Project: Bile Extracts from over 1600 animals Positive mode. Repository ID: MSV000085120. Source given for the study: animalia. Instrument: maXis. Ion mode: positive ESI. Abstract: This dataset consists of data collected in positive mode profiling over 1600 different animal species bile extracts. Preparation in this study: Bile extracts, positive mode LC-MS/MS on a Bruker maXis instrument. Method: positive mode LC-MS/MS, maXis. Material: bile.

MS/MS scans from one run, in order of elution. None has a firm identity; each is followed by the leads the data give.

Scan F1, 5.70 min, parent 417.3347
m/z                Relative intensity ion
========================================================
107.085            26                 C8H11+
109.103            74                 C8H13+
119.087            27                 C9H11+
133.103            36                 C10H13+
145.102            52                 C11H13+
147.116            43                 C11H15+
157.102            25                 C12H13+
159.115            42
161.131            28                 C12H17+
171.118            33                 C13H15+
185.133            35                 C14H17+
199.149            45                 C15H19+
201.164            37                 C15H21+
211.148            40                 C16H19+
213.161            33
225.165            29                 C17H21+
239.183            24
251.178            29
253.194            43
255.208            54
256.214            25
271.204            26                 C19H27O+
363.302            100                C27H39+
364.305            28
381.315            91                 C27H41O+
382.315            41
399.325            25                 C27H43O2+
417.331            27
The ion is C27H45O3+. Likely class: Steroids and steroid derivatives. A better scan would help confirm this. (p = 0.96)

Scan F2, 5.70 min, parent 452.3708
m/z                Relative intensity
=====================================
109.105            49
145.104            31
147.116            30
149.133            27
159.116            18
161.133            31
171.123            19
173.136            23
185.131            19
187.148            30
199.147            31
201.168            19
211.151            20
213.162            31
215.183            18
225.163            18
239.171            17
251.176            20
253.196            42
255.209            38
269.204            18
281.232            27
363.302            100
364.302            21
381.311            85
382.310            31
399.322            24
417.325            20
The ion is C27H50NO4+. Much of the strong signal is not assigned to this ion.

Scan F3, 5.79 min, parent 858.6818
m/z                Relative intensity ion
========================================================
113.098            4
187.152            2
201.163            1
239.182            2
241.189            2
295.244            2
349.288            10                 C26H37+
350.290            4
363.305            2
367.297            60                 C26H39O+
368.301            21
369.305            3
381.312            4
382.319            1
383.320            1
385.308            100                C26H41O2+
386.311            30
387.313            4
399.315            1
403.318            16                 C26H43O3+
404.320            5
421.329            5                  C26H45O4+
422.335            1
438.357            7                  C26H48NO4+
439.359            2
441.298            3
443.310            18
461.321            1
Ion formula probably C52H92NO8+. This ion alone may not settle the call. (p = 0.86)

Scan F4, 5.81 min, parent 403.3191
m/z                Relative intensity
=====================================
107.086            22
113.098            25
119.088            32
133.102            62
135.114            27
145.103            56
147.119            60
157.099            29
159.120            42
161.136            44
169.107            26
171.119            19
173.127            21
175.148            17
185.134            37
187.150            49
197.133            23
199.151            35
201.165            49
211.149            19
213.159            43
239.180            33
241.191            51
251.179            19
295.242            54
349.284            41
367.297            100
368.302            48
The ion is C26H43O3+.

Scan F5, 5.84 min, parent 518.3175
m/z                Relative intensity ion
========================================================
104.109            28
119.088            19
126.024            45
133.104            22
146.984            95                 C4H4O4P+
159.117            21                 C12H15+
161.136            17
171.117            16
184.075            92
185.137            19
187.150            18                 C14H19+
199.148            32
208.064            70
209.132            25
213.165            45                 C16H21+
227.146            48                 C16H19O+
227.182            28                 C17H23+
313.274            100                C19H37O3+
314.280            17
319.240            37
337.251            73
338.255            18
405.311            15                 C22H46O4P+
459.247            46                 C21H41NaO7P+
462.268            55
463.273            34
464.269            18
518.311            15
Ion formula probably C24H50NNaO7P+. Likely class: Glycerophospholipids. (p = 0.88)

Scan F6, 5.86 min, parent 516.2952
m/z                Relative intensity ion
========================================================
104.110            23
126.024            7                  C2H8NO3S+
133.107            3
146.984            28
159.118            4                  C12H15+
161.134            4
184.075            9                  C12H10NO+
185.134            3
199.149            9                  C15H19+
208.063            19
209.132            7                  C16H17+
211.147            4
213.165            8                  C16H21+
227.143            10                 C16H19O+
227.181            4
229.164            3
241.197            3
313.270            24
319.242            14                 C24H31+
320.245            4
337.252            22                 C24H33O+
338.255            6
415.215            3
459.245            100                C23H39O7S+
460.249            17
462.266            24
463.260            10
464.281            5
Likely Taurocholic acid, CC(CCC(=O)NCCS(=O)(=O)O)C1CCC2C3C(O)CC4CC(O)CCC4(C)C3CC(O)C12C or a close isomer (C26H45NO7S, [M+H]+). Likely class: Steroids and steroid derivatives. A better scan would help confirm this. (p = 0.77).
Ranked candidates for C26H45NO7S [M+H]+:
Taurocholic acid, CC(CCC(=O)NCCS(=O)(=O)O)C1CCC2C3C(O)CC4CC(O)CCC4(C)C3CC(O)C12C (0.27)
CC(CCC(=O)NCCS(=O)(=O)O)C1CCC2C3(O)CCC4CC(O)CCC4(C)C3CC(O)C12C (0.10)
CC(CCC(=O)NCCS(=O)(=O)O)C1C(O)CC2C3C(O)CC4CC(O)CCC4(C)C3CCC21C (0.03)
other (0.60)

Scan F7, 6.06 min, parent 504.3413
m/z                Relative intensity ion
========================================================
104.110            26
106.115            1
109.099            1
121.108            2
129.096            1
146.984            10
147.985            1
148.123            1
163.155            1
164.969            1
175.147            2
184.078            2
201.163            2
203.143            2
215.180            2
300.242            1
370.301            1
401.227            2
443.257            5
444.263            3
445.136            3
445.174            6
445.266            100                C21H43NaO6P+
446.277            21
447.274            4
459.245            1
461.254            1
504.342            7                  C24H52NNaO6P+ precursor
Tentatively the lipid LPC O-16:0 (C24H52NO6P, [M+Na]+). (p = 0.61)

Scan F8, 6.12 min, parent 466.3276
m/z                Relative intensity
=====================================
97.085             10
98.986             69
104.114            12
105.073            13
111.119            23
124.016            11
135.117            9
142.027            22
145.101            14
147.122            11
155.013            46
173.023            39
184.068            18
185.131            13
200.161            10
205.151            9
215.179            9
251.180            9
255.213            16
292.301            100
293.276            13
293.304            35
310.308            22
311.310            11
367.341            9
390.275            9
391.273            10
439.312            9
Ion formula probably C23H49NO6P+. A better scan would help confirm this.
